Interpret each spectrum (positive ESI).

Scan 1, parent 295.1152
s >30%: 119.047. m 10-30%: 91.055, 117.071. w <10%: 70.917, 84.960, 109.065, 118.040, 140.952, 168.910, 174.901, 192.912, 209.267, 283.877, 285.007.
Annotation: By mass alone: 118.040 C6H4N3+, 109.065 C7H9O+, 91.055 C7H7+. No formula scored well. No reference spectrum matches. Retention 540 s.

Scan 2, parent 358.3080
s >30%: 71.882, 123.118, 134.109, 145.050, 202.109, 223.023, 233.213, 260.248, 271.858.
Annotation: Tentative composition C22H41NNaO+. This ion alone may not settle the call. Retention 541 s.

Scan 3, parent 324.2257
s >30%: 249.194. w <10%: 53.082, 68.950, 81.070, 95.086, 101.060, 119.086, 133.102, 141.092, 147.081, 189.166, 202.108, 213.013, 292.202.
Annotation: Precursor loses C2H5NO2 to 249.194. By mass alone: 81.070 C6H9+. No formula scored well. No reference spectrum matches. Retention 541 s.

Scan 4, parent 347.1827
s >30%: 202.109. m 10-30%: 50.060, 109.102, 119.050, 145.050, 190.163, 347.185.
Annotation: By mass alone: 145.050 C6H9O4+, 109.102 C8H13+. No formula scored well. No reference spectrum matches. Retention 543 s.

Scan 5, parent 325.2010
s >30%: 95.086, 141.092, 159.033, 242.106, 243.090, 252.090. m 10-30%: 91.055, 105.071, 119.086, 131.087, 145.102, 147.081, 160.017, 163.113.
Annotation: Tentative composition C18H29O5+. Retention 543 s.

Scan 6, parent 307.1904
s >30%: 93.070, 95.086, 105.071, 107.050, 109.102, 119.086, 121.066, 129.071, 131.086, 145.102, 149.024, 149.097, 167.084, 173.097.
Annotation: C18H27O4+; most likely C18H26O4 as [M+H]+. No structure assigned. Retention 543 s.
Peak formulas, by exact mass: 93.070 = C7H9+; 95.086 = C7H11+; 105.071 = C8H9+; 107.050 = C7H7O+; 109.102 = C8H13+; 119.086 = C9H11+; 121.066 = C8H9O+; 129.071 = C10H9+; 131.086 = C10H11+; 145.102 = C11H13+; 149.024 = C8H5O3+; 149.097 = C10H13O+; 173.097 = C12H13O+

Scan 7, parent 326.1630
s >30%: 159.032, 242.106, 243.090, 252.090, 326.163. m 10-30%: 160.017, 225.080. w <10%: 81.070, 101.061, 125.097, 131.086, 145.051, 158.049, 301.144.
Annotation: Reads as metal adduct ion. Retention 550 s.

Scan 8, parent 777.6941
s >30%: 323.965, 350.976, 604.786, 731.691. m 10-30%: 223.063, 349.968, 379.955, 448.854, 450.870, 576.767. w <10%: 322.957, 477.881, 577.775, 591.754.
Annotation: Ion formula C47H94NaO6+; adduct and structure open. Some main peaks are unassigned, so the spectrum may be mixed. Retention 550 s.

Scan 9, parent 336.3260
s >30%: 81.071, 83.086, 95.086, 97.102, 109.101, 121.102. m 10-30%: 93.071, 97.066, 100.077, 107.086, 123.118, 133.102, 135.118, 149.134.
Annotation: Tentatively the lipid FA 22:2 amide (C22H41NO, [M+H]+). Retention 565 s.
Peak formulas, by exact mass: 81.071 = C6H9+; 83.086 = C6H11+; 93.071 = C7H9+; 95.086 = C7H11+; 97.066 = C6H9O+; 97.102 = C7H13+; 100.077 = C5H10NO+; 107.086 = C8H11+; 109.101 = C8H13+; 121.102 = C9H13+; 123.118 = C9H15+; 133.102 = C10H13+; 135.118 = C10H15+; 149.134 = C11H17+

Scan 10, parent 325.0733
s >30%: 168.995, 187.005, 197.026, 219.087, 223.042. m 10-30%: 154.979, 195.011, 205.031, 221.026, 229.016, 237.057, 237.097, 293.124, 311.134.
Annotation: No formula scored well. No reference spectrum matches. Retention 565 s.

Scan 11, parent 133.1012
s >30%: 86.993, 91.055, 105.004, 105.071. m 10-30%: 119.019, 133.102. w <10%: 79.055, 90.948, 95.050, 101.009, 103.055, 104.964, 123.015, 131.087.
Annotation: Ion formula C10H13+; adduct and structure open. May be an in-source fragment. Some main peaks are unassigned, so the spectrum may be mixed. Retention 566 s.

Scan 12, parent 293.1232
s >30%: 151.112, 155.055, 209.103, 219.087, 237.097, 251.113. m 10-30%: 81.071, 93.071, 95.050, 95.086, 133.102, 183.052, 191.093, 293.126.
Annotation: Tentative composition C12H21O8+. Retention 566 s.
Peak formulas, by exact mass: 81.071 = C6H9+; 93.071 = C7H9+; 95.050 = C6H7O+; 95.086 = C7H11+; 133.102 = C10H13+; 151.112 = C10H15O+; 155.055 = C4H11O6+; 209.103 = C8H17O6+ (C4H4O2 lost); 219.087 = C9H15O6+ (C3H6O2 lost); 237.097 = C9H17O7+ (C3H4O lost); 251.113 = C10H19O7+ (C2H2O lost); 293.126 = C12H21O8+ (precursor)

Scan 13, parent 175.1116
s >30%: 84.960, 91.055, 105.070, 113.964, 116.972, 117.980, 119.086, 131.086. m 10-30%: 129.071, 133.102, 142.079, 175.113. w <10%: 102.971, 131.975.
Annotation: Tentative composition C12H15O+. Retention 567 s.

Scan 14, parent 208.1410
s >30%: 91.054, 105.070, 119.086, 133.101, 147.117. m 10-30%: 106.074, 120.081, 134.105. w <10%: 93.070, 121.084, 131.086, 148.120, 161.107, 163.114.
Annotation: No formula scored well. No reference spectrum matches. Retention 567 s.

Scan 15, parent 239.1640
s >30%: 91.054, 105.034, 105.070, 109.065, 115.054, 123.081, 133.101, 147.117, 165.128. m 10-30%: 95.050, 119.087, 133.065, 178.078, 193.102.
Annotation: C14H23O3+; most likely C14H22O3 as [M+H]+. No structure assigned. Retention 567 s.
Peak formulas, by exact mass: 91.054 = C7H7+; 95.050 = C6H7O+; 105.034 = C7H5O+; 105.070 = C8H9+; 109.065 = C7H9O+; 115.054 = C9H7+; 119.087 = C9H11+; 123.081 = C8H11O+; 133.101 = C10H13+; 147.117 = C11H15+ (C3H8O3 lost); 165.128 = C11H17O+ (C3H6O2 lost)

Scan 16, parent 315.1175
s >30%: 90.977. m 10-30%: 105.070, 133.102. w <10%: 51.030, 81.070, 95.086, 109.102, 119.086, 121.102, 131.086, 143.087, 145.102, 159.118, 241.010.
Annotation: By mass alone: 119.086 C9H11+, 105.070 C8H9+, 95.086 C7H11+. No formula scored well. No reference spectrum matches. Retention 567 s.

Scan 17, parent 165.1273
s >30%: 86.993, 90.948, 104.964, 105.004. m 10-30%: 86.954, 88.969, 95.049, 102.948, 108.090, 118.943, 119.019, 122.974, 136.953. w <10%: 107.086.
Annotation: Ion formula C11H17O+; adduct and structure open. This ion alone may not settle the call. Some main peaks are unassigned, so the spectrum may be mixed. Retention 569 s.

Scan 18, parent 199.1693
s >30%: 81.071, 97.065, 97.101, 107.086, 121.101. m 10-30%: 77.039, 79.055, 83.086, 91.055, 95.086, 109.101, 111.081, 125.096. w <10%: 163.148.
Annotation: C12H23O2+; most likely C12H22O2 as [M+H]+. No structure assigned. Retention 570 s.
Peak formulas, by exact mass: 77.039 = C6H5+; 79.055 = C6H7+; 81.071 = C6H9+; 83.086 = C6H11+; 91.055 = C7H7+; 95.086 = C7H11+; 97.065 = C6H9O+; 97.101 = C7H13+; 107.086 = C8H11+ (C4H12O2 lost); 109.101 = C8H13+ (C4H10O2 lost); 111.081 = C7H11O+ (C5H12O lost); 121.101 = C9H13+ (C3H10O2 lost); 125.096 = C8H13O+ (C4H10O lost); 163.148 = C12H19+ (2 H2O lost)

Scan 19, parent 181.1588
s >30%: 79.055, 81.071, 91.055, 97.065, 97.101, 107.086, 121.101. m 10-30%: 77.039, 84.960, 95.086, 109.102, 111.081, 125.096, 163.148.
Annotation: C12H21O+; most likely C12H20O as [M+H]+. No structure assigned. Retention 570 s.
Peak formulas, by exact mass: 77.039 = C6H5+; 79.055 = C6H7+; 81.071 = C6H9+; 91.055 = C7H7+ (C5H14O lost); 95.086 = C7H11+ (C5H10O lost); 97.065 = C6H9O+ (C6H12 lost); 97.101 = C7H13+ (C5H8O lost); 107.086 = C8H11+ (C4H10O lost); 109.102 = C8H13+ (C4H8O lost); 111.081 = C7H11O+ (C5H10 lost); 121.101 = C9H13+ (C3H8O lost); 125.096 = C8H13O+ (C4H8 lost); 163.148 = C12H19+ (H2O lost)

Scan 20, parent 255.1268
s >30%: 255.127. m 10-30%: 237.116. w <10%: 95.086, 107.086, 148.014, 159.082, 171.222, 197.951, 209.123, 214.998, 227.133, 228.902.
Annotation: Precursor loses H2O to 237.116, CO to 227.133, CH2O2 to 209.123. By mass alone: 107.086 C8H11+. No formula scored well. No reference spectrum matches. Retention 571 s.

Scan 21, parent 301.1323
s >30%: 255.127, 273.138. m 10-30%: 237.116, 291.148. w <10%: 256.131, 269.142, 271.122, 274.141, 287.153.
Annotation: Precursor loses CO to 273.138, CH2O2 to 255.127, CH2O2 + H2O to 237.116. No formula scored well. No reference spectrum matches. Retention 571 s.

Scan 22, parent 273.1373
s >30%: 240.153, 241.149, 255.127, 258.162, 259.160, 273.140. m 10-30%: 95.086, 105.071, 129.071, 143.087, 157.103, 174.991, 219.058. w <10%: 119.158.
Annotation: Precursor loses H2O to 255.127. By mass alone: 95.086 C7H11+. No formula scored well. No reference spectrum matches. Retention 572 s.

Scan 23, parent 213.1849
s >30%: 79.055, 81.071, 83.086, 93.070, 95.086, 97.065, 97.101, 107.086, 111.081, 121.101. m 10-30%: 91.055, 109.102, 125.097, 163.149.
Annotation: Tentatively the lipid FA 12:1 methyl ester (C13H24O2, [M+H]+). Retention 573 s.
Peak formulas, by exact mass: 79.055 = C6H7+; 81.071 = C6H9+; 83.086 = C6H11+; 91.055 = C7H7+; 93.070 = C7H9+; 95.086 = C7H11+; 97.065 = C6H9O+; 97.101 = C7H13+; 107.086 = C8H11+; 109.102 = C8H13+; 111.081 = C7H11O+; 125.097 = C8H13O+ (C5H12O lost); 163.149 = C12H19+ (CH6O2 lost)

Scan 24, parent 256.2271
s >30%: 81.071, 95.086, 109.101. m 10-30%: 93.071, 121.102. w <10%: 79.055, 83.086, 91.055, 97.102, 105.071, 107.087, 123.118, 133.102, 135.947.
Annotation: C15H30NO2+; most likely C15H26O2 as [M+NH4]+. No structure assigned. Retention 588 s.
Peak formulas, by exact mass: 79.055 = C6H7+; 81.071 = C6H9+; 83.086 = C6H11+; 91.055 = C7H7+; 93.071 = C7H9+; 95.086 = C7H11+; 97.102 = C7H13+; 105.071 = C8H9+; 107.087 = C8H11+; 109.101 = C8H13+; 121.102 = C9H13+; 123.118 = C9H15+; 133.102 = C10H13+

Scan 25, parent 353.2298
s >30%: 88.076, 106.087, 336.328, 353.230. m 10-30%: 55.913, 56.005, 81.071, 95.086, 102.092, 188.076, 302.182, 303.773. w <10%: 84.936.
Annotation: By mass alone: 106.087 C4H12NO2+, 102.092 C5H12NO+, 95.086 C7H11+. No formula scored well. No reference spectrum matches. Retention 590 s.

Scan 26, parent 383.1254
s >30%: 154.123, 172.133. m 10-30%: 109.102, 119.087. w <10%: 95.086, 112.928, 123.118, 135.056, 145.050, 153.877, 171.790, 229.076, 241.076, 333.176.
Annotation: By mass alone: 172.133 C9H18NO2+, 154.123 C9H16NO+, 145.050 C6H9O4+, 95.086 C7H11+. No formula scored well. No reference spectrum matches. Retention 591 s.

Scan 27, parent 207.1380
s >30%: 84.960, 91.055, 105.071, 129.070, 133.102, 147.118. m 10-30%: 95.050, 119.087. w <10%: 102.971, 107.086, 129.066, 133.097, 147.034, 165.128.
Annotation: C13H19O2+; most likely C13H18O2 as [M+H]+. No structure assigned. Retention 594 s.
Peak formulas, by exact mass: 91.055 = C7H7+; 95.050 = C6H7O+; 105.071 = C8H9+; 107.086 = C8H11+; 119.087 = C9H11+ (C4H8O2 lost); 129.070 = C10H9+ (C3H10O2 lost); 133.102 = C10H13+ (C3H6O2 lost); 147.118 = C11H15+ (C2H4O2 lost); 165.128 = C11H17O+ (C2H2O lost)

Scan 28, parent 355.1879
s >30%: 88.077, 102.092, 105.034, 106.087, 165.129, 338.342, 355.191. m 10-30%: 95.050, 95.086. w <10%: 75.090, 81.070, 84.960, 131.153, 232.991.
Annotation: Tentative composition C20H28NaO4+. This ion alone may not settle the call. Retention 596 s.

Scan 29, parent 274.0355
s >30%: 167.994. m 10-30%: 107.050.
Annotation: C14H12NOS2+; most likely C14H11NOS2 as [M+H]+. No structure assigned. Retention 598 s.
Peak formulas, by exact mass: 107.050 = C7H7O+; 167.994 = C7H6NS2+

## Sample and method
Mass spectrometer: Thermo Fusion
Material: metabolite standards
Run type: standard
Title: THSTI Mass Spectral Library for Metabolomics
